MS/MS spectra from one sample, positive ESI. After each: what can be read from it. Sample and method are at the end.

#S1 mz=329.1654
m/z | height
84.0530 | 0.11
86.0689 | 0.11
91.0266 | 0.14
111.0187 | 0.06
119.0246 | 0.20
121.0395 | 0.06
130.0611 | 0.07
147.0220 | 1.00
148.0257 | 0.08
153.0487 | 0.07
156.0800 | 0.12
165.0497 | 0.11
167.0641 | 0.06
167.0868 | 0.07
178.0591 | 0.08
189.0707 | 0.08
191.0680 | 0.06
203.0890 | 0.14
By mass alone: 156.0800 C11H10N+, 111.0187 C4H3N2O2+. Eluted at 248 s.

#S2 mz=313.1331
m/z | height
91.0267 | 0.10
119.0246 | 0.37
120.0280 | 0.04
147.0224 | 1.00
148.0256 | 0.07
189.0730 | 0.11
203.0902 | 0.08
Tentative formulas, best first: C13H21N4O3S+ 0.10. Eluted at 249 s.

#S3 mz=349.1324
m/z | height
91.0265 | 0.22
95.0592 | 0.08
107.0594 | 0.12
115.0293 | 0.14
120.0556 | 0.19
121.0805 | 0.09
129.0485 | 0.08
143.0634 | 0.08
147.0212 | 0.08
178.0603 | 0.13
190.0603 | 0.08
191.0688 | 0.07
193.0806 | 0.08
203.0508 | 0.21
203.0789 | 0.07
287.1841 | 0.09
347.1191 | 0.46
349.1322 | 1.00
By mass alone: 120.0556 C6H6N3+. Eluted at 250 s.

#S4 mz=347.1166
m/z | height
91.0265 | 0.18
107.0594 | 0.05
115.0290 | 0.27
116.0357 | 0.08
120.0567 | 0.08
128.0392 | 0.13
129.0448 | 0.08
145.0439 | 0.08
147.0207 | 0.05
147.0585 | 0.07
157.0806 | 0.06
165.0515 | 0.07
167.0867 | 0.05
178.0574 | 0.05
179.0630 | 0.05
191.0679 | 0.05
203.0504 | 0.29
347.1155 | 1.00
By mass alone: 129.0448 C8H5N2+. Eluted at 251 s.

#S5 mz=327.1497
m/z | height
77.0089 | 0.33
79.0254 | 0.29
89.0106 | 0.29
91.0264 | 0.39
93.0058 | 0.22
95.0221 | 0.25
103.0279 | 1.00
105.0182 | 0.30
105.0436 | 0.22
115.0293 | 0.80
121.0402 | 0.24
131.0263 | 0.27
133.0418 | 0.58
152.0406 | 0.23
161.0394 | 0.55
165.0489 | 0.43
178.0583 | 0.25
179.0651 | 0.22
By mass alone: 105.0182 C3H5O4+. Eluted at 259 s.

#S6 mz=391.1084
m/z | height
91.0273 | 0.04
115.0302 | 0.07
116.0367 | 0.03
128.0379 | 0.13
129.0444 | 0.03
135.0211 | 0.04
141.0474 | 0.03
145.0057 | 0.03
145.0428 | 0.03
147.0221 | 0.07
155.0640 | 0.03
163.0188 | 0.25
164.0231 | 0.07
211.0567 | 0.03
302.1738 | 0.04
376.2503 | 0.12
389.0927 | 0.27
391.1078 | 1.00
By mass alone: 129.0444 C8H5N2+. Eluted at 267 s.

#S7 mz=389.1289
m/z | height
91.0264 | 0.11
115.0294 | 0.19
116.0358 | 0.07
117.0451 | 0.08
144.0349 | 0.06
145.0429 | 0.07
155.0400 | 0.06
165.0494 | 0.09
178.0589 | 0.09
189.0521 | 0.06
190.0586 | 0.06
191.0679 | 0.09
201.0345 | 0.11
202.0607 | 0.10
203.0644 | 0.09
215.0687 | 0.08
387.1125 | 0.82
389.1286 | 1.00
Ion formula probably C18H21N4O4S+. Eluted at 281 s.

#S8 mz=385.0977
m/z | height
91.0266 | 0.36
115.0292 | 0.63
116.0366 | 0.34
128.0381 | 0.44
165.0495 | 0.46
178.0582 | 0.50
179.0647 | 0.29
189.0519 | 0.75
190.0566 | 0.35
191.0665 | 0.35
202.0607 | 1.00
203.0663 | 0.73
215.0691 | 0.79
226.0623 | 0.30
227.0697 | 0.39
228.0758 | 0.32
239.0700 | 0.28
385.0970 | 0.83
No confident match or formula. Eluted at 291 s.

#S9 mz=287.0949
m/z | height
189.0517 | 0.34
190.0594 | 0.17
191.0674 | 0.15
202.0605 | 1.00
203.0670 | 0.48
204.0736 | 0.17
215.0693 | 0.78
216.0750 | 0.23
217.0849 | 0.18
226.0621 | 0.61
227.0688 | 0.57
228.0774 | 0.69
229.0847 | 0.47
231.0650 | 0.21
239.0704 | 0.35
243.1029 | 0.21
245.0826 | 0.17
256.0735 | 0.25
Neutral losses: C2H2O to 245.0826. Eluted at 295 s.

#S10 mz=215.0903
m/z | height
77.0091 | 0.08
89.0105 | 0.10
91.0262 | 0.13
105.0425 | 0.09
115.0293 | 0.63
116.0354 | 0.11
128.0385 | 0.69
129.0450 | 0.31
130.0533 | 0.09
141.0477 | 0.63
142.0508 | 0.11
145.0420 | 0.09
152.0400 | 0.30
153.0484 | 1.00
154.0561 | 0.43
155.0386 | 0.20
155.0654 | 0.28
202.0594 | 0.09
Not annotated. Eluted at 300 s.

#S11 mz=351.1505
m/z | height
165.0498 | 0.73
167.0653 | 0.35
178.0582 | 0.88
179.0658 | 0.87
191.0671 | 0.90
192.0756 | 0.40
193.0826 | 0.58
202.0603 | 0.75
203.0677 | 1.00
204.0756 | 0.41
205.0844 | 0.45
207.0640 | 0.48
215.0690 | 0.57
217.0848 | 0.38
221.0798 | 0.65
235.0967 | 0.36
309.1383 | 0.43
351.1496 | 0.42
Neutral losses: C2H2O to 309.1383. Eluted at 306 s.

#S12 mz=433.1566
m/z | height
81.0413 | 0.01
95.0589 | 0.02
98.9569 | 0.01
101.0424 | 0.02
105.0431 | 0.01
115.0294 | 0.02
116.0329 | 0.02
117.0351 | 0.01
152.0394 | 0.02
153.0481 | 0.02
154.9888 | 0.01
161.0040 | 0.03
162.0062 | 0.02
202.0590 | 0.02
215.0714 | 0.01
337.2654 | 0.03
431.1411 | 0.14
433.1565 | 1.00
Unknown. Eluted at 315 s.

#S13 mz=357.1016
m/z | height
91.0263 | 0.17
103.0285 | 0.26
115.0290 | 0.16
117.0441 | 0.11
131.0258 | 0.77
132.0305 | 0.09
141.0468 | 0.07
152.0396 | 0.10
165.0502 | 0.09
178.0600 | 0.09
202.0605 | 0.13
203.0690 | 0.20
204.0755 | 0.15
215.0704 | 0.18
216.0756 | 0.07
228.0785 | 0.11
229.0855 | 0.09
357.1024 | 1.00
Reads as iron adduct ion (FeC18H23NO3+). A better scan would help confirm this. Confidence 0.79. Eluted at 316 s.

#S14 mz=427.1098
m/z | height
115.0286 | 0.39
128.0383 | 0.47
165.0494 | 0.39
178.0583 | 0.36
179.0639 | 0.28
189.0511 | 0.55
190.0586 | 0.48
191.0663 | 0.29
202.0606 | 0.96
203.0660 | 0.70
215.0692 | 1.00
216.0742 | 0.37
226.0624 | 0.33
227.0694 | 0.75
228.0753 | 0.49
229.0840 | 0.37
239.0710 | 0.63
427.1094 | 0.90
Tentative formulas, best first: C23H18F3N2OS+ 0.64. The first would be C23H17F3N2OS as [M+H]+. Under C23H18F3N2OS+: peaks explained: 229.0840 C12H12F3O+, 227.0694 C12H13F2S+, 215.0692 C11H13F2S+, 191.0663 C12H9F2+, 189.0511 C12H7F2+, 165.0494 C5H10FN2OS+. Eluted at 321 s.

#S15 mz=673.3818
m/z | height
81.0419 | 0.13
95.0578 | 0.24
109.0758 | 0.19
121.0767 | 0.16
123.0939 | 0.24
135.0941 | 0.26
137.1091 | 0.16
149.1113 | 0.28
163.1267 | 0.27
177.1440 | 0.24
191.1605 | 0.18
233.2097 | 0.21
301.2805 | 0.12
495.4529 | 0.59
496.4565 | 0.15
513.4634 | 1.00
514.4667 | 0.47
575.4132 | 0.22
By mass alone: 109.0758 C6H9N2+. Eluted at 328 s.

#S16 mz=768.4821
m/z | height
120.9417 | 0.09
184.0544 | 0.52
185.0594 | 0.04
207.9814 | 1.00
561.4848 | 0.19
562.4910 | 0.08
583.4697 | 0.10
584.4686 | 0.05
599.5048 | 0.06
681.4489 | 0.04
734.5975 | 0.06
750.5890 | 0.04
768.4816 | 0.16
Ion formula probably C39H72NNaO10P+. This ion alone may not settle the call. Eluted at 383 s.

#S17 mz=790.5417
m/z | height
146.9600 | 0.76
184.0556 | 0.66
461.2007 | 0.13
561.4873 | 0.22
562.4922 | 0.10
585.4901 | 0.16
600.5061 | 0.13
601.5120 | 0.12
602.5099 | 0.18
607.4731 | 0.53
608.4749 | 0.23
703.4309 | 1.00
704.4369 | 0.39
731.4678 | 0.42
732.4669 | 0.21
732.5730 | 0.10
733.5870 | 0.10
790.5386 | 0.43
Ion formula probably C43H77NNaO10+. This ion alone may not settle the call. Eluted at 388 s.

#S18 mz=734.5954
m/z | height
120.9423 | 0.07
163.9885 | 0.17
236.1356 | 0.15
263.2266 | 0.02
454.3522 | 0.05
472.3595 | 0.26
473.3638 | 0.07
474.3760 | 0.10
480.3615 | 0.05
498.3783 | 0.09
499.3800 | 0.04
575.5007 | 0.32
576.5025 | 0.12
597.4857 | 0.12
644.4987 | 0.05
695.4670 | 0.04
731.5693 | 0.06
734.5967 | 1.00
No confident match or formula. Eluted at 459 s.

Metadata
Sample origin: Fistulina hepatica
Mass spectrometer: impact HD
Study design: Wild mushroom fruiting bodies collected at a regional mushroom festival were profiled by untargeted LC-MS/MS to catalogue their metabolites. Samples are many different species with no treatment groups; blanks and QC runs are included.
Extract: methanol
Material: mushroom fruiting body tissue
Setting: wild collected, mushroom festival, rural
Project: Mount Pisgah Mushrooms 2019 Samples
Accession: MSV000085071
